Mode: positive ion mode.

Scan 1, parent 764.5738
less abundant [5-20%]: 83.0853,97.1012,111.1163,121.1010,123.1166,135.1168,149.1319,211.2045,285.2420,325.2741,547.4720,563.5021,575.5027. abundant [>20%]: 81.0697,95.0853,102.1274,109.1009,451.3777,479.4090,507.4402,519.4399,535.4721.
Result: Fragments with one fitting formula: 149.1319 C11H17+, 135.1168 C10H15+, 123.1166 C9H15+, 121.1010 C9H13+, 111.1163 C8H15+, 109.1009 C8H13+, 102.1274 C6H16N+, 97.1012 C7H13+, 95.0853 C7H11+, 83.0853 C6H11+, 81.0697 C6H9+. The spectrum may be mixed. RT = 1213 s Collision energy 30.

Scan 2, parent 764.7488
low abundance [<5%]: 88.1119,97.1013,121.1015,123.1173,135.1173,149.1328,285.2420,491.4120,505.4232,507.4412,519.4413,536.4738,549.4885. less abundant [5-20%]: 81.0700 [C6H9+],83.0855 [C6H11+],95.0854 [C7H11+],109.1010 [C8H13+],451.3766,479.4082,535.4714,563.5031. abundant [>20%]: 102.1275.
Result: Tentative composition C49H98NO4+. (p = 0.52) The spectrum may be mixed. RT = 1215 s Collision energy 30.

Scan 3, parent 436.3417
less abundant [5-20%]: 72.0795,312.3253 [C20H42NO+],372.3638. abundant [>20%]: 71.8923,88.1123,102.1282,149.0229 [C8H5O3+].
Result: Tentative composition C26H46NO4+. This scan alone may not settle the call. (p = 0.88). RT = 1213 s Collision energy 30.

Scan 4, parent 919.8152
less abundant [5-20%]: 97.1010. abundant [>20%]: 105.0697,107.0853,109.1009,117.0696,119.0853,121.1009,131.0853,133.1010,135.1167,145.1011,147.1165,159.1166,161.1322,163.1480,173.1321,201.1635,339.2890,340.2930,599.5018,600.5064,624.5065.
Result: Fragments with one fitting formula: 173.1321 C13H17+, 163.1480 C12H19+, 161.1322 C12H17+, 159.1166 C12H15+, 147.1165 C11H15+, 145.1011 C11H13+, 135.1167 C10H15+, 133.1010 C10H13+, 131.0853 C10H11+, 121.1009 C9H13+, 119.0853 C9H11+, 117.0696 C9H9+, 109.1009 C8H13+, 107.0853 C8H11+, 105.0697 C8H9+, 97.1010 C7H13+. The spectrum may be mixed. RT = 1213 s Collision energy 30.

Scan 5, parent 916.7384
less abundant [5-20%]: 107.0856 [C8H11+],123.1170 [C9H15+],161.1321 [C12H17+],261.2218,576.5002,605.5562,615.5232. abundant [>20%]: 97.1006 [C7H13+],102.1277,105.0701 [C8H9+],109.1012 [C8H13+],121.1016 [C9H13+],131.0858 [C10H11+],135.1174 [C10H15+],149.1326 [C11H17+],159.1171 [C12H15+],575.5081,577.5133,601.5181 [C39H69O4+],603.5273,617.5117 [C39H69O5+],631.5308 [C43H69NO2+•].
Result: Tentative composition C59H98NO6+. (p = 0.78) The spectrum may be mixed. RT = 1212 s Collision energy 30.

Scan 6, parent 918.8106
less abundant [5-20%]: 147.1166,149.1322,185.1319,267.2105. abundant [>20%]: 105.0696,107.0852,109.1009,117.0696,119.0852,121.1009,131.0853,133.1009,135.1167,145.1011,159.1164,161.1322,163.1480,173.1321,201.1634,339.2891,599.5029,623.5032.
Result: Fragments with one fitting formula: 173.1321 C13H17+, 163.1480 C12H19+, 161.1322 C12H17+, 159.1164 C12H15+, 149.1322 C11H17+, 147.1166 C11H15+, 145.1011 C11H13+, 135.1167 C10H15+, 133.1009 C10H13+, 131.0853 C10H11+, 121.1009 C9H13+, 119.0852 C9H11+, 117.0696 C9H9+, 109.1009 C8H13+, 107.0852 C8H11+, 105.0696 C8H9+. The spectrum may be mixed. RT = 1215 s Collision energy 30.

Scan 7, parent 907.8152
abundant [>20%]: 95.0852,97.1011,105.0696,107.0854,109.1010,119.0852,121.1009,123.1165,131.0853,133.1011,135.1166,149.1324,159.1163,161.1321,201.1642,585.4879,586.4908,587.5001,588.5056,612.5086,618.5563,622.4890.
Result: Fragments with one fitting formula: 161.1321 C12H17+, 159.1163 C12H15+, 149.1324 C11H17+, 135.1166 C10H15+, 133.1011 C10H13+, 131.0853 C10H11+, 123.1165 C9H15+, 121.1009 C9H13+, 119.0852 C9H11+, 109.1010 C8H13+, 107.0854 C8H11+, 105.0696 C8H9+, 97.1011 C7H13+, 95.0852 C7H11+. The spectrum may be mixed. RT = 1214 s Collision energy 30.

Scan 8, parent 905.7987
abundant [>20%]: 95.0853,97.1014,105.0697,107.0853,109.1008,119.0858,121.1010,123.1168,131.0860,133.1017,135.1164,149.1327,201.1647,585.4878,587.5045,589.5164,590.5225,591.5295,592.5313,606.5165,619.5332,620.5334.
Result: Tentative composition C56H106NO7+. RT = 1213 s Collision energy 30.

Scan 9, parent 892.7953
less abundant [5-20%]: 123.1167 [C9H15+],147.1169 [C11H15+],173.1322 [C13H17+],187.1478 [C14H19+],267.2097 [C20H27+],325.2734 [C20H37O3+],597.4879. abundant [>20%]: 95.0853 [C7H11+],105.0696 [C8H9+],107.0852 [C8H11+],109.1009 [C8H13+],117.0696 [C9H9+],119.0852 [C9H11+],121.1009 [C9H13+],131.0854 [C10H11+],133.1010 [C10H13+],135.1165 [C10H15+],145.1011 [C11H13+],159.1168 [C12H15+],201.1635 [C15H21+],313.2735 [C19H37O3+],573.4874.
Result: Tentative composition C55H106NO7+. This scan alone may not settle the call. (p = 0.73) The spectrum may be mixed. RT = 1214 s Collision energy 30.

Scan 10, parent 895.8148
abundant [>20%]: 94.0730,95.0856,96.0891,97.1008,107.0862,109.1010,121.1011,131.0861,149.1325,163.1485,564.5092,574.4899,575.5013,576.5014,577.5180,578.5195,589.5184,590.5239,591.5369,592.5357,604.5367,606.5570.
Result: Fragments with one fitting formula: 149.1325 C11H17+, 121.1011 C9H13+, 109.1010 C8H13+, 97.1008 C7H13+, 95.0856 C7H11+. The spectrum may be mixed. RT = 1212 s Collision energy 30.

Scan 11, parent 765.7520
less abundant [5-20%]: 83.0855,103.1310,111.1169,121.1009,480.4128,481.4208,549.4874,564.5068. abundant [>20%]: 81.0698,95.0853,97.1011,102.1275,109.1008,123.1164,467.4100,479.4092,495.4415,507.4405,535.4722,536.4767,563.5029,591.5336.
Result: Fragments with one fitting formula: 123.1164 C9H15+, 121.1009 C9H13+, 111.1169 C8H15+, 109.1008 C8H13+, 102.1275 C6H16N+, 97.1011 C7H13+, 95.0853 C7H11+, 83.0855 C6H11+, 81.0698 C6H9+. The spectrum may be mixed. RT = 1214 s Collision energy 30.

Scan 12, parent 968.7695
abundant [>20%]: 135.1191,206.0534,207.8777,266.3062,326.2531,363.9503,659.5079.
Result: The ion is C63H102NO6+. This scan alone may not settle the call. Some main peaks are unassigned, so the spectrum may be mixed. RT = 1212 s Collision energy 30.

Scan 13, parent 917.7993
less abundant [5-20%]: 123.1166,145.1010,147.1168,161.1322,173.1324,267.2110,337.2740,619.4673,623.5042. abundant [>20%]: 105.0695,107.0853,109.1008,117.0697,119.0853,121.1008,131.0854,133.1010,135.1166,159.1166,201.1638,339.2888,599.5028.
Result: Tentative composition C57H106NO7+. RT = 1211 s Collision energy 30.

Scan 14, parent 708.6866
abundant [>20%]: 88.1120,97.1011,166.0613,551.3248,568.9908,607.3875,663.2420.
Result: Tentative composition C45H90NO4+. RT = 1215 s Collision energy 30.

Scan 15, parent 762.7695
less abundant [5-20%]: 89.0531,151.8284,344.6775,357.4384,604.0020. abundant [>20%]: 88.1118 [C5H14N+],102.1274 [C6H16N+].
Result: Tentative composition C50H100NO3+. This scan alone may not settle the call. (p = 0.83). RT = 1215 s Collision energy 30.

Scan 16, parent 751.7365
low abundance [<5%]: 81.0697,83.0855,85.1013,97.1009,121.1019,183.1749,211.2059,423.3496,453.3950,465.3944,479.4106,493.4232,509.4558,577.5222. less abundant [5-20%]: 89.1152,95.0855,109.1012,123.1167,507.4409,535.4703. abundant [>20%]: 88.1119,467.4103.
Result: Tentative composition C48H96NO4+. What was isolated is the M+1 isotope of that ion. (p = 0.77). RT = 1215 s Collision energy 30.

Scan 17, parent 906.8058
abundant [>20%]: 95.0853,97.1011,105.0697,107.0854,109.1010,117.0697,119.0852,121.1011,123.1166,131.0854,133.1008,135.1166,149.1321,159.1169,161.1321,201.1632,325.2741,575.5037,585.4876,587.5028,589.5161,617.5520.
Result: Tentative composition C56H106NO7+. The spectrum may be mixed. RT = 1212 s Collision energy 30.

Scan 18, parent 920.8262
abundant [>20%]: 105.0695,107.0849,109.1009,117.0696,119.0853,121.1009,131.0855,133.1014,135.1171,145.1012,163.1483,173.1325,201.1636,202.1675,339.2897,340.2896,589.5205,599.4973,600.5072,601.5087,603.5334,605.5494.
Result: Fragments with one fitting formula: 173.1325 C13H17+, 145.1012 C11H13+, 133.1014 C10H13+, 131.0855 C10H11+, 121.1009 C9H13+, 119.0853 C9H11+, 117.0696 C9H9+, 109.1009 C8H13+, 107.0849 C8H11+, 105.0695 C8H9+. The spectrum may be mixed. RT = 1215 s Collision energy 30.

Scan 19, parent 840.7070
low abundance [<5%]: 125.0959 [C8H13O+],137.1330 [C10H17+]. less abundant [5-20%]: 93.0695 [C7H9+],97.1011 [C7H13+],107.0850 [C8H11+],109.1011 [C8H13+],119.0854 [C9H11+],121.1009 [C9H13+],123.1165 [C9H15+],135.1161 [C10H15+],147.1169 [C11H15+],149.1331 [C11H17+],213.1647,231.1747 [C16H23O+],233.2265 [C17H29+],325.2744,556.4431,575.6083,576.5055. abundant [>20%]: 95.0852 [C7H11+],555.4408 [C36H59O4+],575.5023 [C37H67O4+].
Result: Tentative composition C53H94NO6+. RT = 1215 s Collision energy 30.

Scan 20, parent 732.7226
abundant [>20%]: 88.1118 [C5H14N+],89.0596,133.0863,182.9806,248.0089.
Result: Tentative composition C48H94NO3+. Another ion of the same compound would help confirm this. (p = 0.64). RT = 1212 s Collision energy 30.

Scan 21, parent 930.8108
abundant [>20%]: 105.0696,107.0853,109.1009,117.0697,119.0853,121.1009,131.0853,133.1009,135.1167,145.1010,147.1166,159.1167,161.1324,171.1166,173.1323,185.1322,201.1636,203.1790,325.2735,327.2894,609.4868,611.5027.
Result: Fragments with one fitting formula: 173.1323 C13H17+, 171.1166 C13H15+, 161.1324 C12H17+, 159.1167 C12H15+, 147.1166 C11H15+, 145.1010 C11H13+, 135.1167 C10H15+, 133.1009 C10H13+, 131.0853 C10H11+, 121.1009 C9H13+, 119.0853 C9H11+, 117.0697 C9H9+, 109.1009 C8H13+, 107.0853 C8H11+, 105.0696 C8H9+. The spectrum may be mixed. RT = 1215 s Collision energy 30.

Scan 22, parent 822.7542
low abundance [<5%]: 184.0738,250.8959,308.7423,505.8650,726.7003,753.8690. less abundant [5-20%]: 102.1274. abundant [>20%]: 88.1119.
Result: Tentative composition C51H100NO6+. (p = 0.71). RT = 1212 s Collision energy 30.

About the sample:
Organism: Caenorhabditis elegans
Acquired on: Thermo Orbitrap ID-X Tribrid
Study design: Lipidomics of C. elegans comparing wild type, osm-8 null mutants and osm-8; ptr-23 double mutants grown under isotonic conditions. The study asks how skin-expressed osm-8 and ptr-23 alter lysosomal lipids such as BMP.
Sample metadata: material: whole worms (day 1 adults); genotype: wild type; medium: NGM plates with OP50, 51 mM NaCl; time: day 1 adult; method: positive mode lipidomics, C18
Title: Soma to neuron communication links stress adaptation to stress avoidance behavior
